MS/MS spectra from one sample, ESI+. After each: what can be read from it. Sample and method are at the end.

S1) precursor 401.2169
58.065 3
86.096 32 C5H12N+
101.071 3
115.086 3
132.080 8 C9H10N+
143.081 5 C6H11N2O2+
157.133 8 C8H17N2O+
188.070 4
189.102 32 C11H13N2O+
217.097 100 C12H13N2O2+
218.100 8
224.139 4 C11H18N3O2+
257.080 8 C15H13O4+
260.139 2
288.134 53 C15H18N3O3+
289.137 5
312.170 3
373.223 3
What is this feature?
[M+H]+ of C21H28N4O4; a weak lead is CC(C)CC1NC(=O)C(C)NC(=O)CNC(=O)C(=Cc2ccccc2)N(C)C1=O or something close to it. Class: Carboxylic acids and derivatives. Estimated probability 0.51. RT 4.3 min.
Chance of each structure for C21H28N4O4 [M+H]+: CC(C)CC1NC(=O)C(C)NC(=O)CNC(=O)C(=Cc2ccccc2)N(C)C1=O, p=22% | CCC(C)C1NC(=O)C(C)NC(=O)CNC(=O)C(=Cc2ccccc2)N(C)C1=O (in silico), p=3% | not listed, p=75%

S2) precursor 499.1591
69.033 17 C4H5O+
95.049 22 C6H7O+
111.044 17 C6H7O2+
137.060 17 C8H9O2+
151.039 100 C8H7O3+
200.089 19
257.080 18 C15H13O4+
259.096 35 C15H15O4+
273.075 86 C15H13O5+
285.075 81 C16H13O5+
287.091 18 C16H15O5+
303.086 59 C16H15O6+
333.065 23
340.070 18
347.054 19
349.070 19 C20H13O6+
365.100 35 C21H17O6+
387.086 35 C23H15O6+
What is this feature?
C26H27O10+; most likely C26H26O10 as [M+H]+. No structure assigned. Estimated probability 0.77. RT 4.2 min.

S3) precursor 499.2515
140.032 12 C4H7NNaO3+
151.039 1
207.074 15 C8H12N2NaO3+
225.084 33 C8H14N2NaO4+
226.087 2
229.085 1
257.080 3
273.075 3
285.075 6 C16H13O5+
292.163 2
303.086 7 C16H15O6+
320.157 1
338.168 100 C14H25N3NaO5+
339.171 9
499.251 29 C24H36N4NaO6+ precursor
Identity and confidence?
Tentative composition C24H36N4NaO6+. Estimated probability 0.54. RT 4.3 min.

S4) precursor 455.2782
81.070 28 C6H9+
95.085 37 C7H11+
97.065 35 C6H9O+
99.080 26 C6H11O+
107.085 32 C8H11+
111.080 32 C7H11O+
121.101 30 C9H13+
123.117 28 C9H15+
151.072 33
179.143 30 C12H19O+
281.153 41 C19H21O2+
313.164 30
331.173 44
347.044 27
349.183 100
419.259 33 C28H35O3+ (2 H2O lost)
437.269 50 C28H37O4+ (H2O lost)
455.276 59 C28H39O5+ precursor
Annotation?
Ion formula C28H39O5+; adduct and structure open. This scan alone may not settle the call. Estimated probability 0.97. RT 4.3 min.

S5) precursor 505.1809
116.070 7 C5H10NO2+
190.976 5
208.003 14
250.013 6
273.075 100 C15H13O5+
274.079 10
285.075 10 C16H13O5+
291.028 7
303.086 44 C16H15O6+
318.039 15
326.102 5 C18H16NO5+
344.112 8 C18H18NO6+
372.107 13 C19H18NO7+
378.060 31
390.118 18 C19H20NO8+
463.112 5
464.116 7
465.111 8
Which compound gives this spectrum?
Tentative composition C24H29N2O10+. Estimated probability 0.63. RT 4.3 min.

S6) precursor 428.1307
125.060 6 C7H9O2+
126.053 4 C4H9NNaO2+
139.075 3 C8H11O2+
163.075 2 C10H11O2+
168.080 1 C12H10N+
169.075 3
181.085 3 C10H13O3+
225.138 6
226.142 2
285.075 2 C16H13O5+
294.048 1
295.057 3 C15H12NaO5+
301.070 4 C16H13O6+
303.086 3 C16H15O6+
325.068 10 C16H14NaO6+
410.121 16 C20H21NNaO7+ (H2O lost)
411.124 2
428.131 100 C20H23NNaO8+ precursor
Which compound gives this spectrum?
Tentative composition C20H23NNaO8+. Estimated probability 0.59. RT 4.3 min.

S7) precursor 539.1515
163.072 8 C8H12NaO2+
177.088 4 C9H14NaO2+
207.098 4 C10H16NaO3+
219.062 10 C10H12NaO4+
237.073 90 C10H14NaO5+
238.076 5
273.075 9 C15H13O5+
285.075 4 C16H13O5+
295.057 17 C15H12NaO5+
301.070 6 C16H13O6+
315.086 4 C17H15O6+
325.068 72 C16H14NaO6+
326.071 6
343.078 58 C16H16NaO7+
344.082 5
377.229 9
521.143 5 C26H26NaO10+ (H2O lost)
539.152 100 C26H28NaO11+ precursor
Which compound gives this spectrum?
Tentative composition C26H28NaO11+. Estimated probability 0.81. RT 4.2 min.

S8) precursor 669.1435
111.044 2
151.039 4 C8H7O3+
255.065 2
259.059 2
259.096 1
273.075 100 C15H13O5+
274.079 9
283.059 4
285.075 1
287.053 2
301.070 23 C16H13O6+
302.073 1
303.086 2
317.065 34 C16H13O7+
318.068 3
400.138 2
428.134 2
616.202 1
Best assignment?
Tentative composition C32H29O16+. Estimated probability 0.74. RT 4.2 min.

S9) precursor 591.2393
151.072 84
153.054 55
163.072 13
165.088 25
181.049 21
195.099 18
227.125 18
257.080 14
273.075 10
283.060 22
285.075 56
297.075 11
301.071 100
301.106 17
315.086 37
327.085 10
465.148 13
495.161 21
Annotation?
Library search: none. No confident formula. Fragments with one fitting formula: 153.054 C8H9O3+. RT 4.2 min.

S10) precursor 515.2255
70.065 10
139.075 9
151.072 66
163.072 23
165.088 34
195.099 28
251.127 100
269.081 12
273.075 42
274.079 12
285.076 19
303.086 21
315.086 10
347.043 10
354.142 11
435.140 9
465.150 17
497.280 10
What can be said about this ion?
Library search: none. No confident formula. Fragments with one fitting formula: 70.065 C4H8N+. RT 4.3 min.

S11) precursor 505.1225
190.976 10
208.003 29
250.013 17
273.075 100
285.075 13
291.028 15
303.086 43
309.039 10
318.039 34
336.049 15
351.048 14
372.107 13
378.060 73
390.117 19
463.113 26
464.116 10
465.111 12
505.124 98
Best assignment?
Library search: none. Formula candidates: C18H25N4O11S+, score 0.34. Neutral losses: C2H2O to 463.113. RT 4.3 min.

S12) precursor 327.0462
86.096 5
91.054 3 C7H7+
117.070 5 C9H9+
145.065 7 C10H9O+
165.088 4
173.059 69 C11H9O2+
174.063 12
234.168 2
247.051 3
256.072 3
257.080 3
263.046 3
264.232 2
285.075 2
287.089 13
291.041 18
309.034 11
327.047 100 C15H12NaO7+ precursor
Which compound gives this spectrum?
Tentative composition C15H12NaO7+. This ion alone may not settle the call. Estimated probability 0.89. RT 4.3 min.

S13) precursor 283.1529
83.049 15 C5H7O+
110.096 14
111.080 13 C7H11O+
139.039 100 C7H7O3+
139.075 31 C8H11O2+
141.054 16 C7H9O3+
165.091 16 C10H13O2+
167.070 31 C9H11O3+
207.101 60 C12H15O3+ (C3H8O2 lost)
209.117 34 C12H17O3+ (C3H6O2 lost)
209.164 14
223.096 44 C12H15O4+ (C3H8O lost)
233.117 16 C14H17O3+ (CH6O2 lost)
238.120 30 C13H18O4+•
239.127 34 C13H19O4+ (C2H4O lost)
251.127 51 C14H19O4+ (CH4O lost)
255.170 54
283.153 71 C15H23O5+ precursor
Identity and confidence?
C15H23O5+; most likely C15H22O5 as [M+H]+. No structure assigned. Estimated probability 0.81. RT 4.3 min.

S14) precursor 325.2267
59.049 5 C3H7O+
74.096 8 C4H12N+
84.081 12 C5H10N+
86.096 100 C5H12N+
91.054 56 C7H7+ benzyl/tropylium
99.044 7
117.070 4 C9H9+
145.065 7 C10H9O+
173.059 79
175.075 3
179.070 3
198.076 4
203.070 5
219.065 3
221.080 3
233.165 39 C14H21N2O+ (C7H8 lost)
292.154 4
325.227 53 C21H29N2O+ precursor
Identity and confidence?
[M]+ of C21H29N2O, probably Denatonium, CC[N+](CC)(CC(=O)Nc1c(C)cccc1C)Cc1ccccc1. Estimated probability 0.85. RT 4.3 min.
Chance of each structure for C21H29N2O [M]+: Denatonium, CC[N+](CC)(CC(=O)Nc1c(C)cccc1C)Cc1ccccc1, p=85% | not listed, p=15%

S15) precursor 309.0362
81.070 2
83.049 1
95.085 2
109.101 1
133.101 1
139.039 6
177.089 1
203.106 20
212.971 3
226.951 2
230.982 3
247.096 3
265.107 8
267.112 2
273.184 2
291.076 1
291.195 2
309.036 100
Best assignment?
Tentative composition C15H10NaO6+. This scan alone may not settle the call. RT 4.3 min.

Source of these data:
Sample origin: Alternaria
Acquired on: Q Exactive
Study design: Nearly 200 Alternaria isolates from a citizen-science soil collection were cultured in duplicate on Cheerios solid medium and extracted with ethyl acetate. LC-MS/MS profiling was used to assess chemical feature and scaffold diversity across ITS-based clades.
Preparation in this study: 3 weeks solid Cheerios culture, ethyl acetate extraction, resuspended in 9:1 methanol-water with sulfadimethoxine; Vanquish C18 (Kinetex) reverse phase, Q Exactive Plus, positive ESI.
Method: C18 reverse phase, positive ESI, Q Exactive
Extract: ethyl acetate
Material: fungal culture extract
Time: 3 weeks
Project: Chemical and Genetic Fungal Diversity
Keywords: LCMS, ALTERNARIA
Accession: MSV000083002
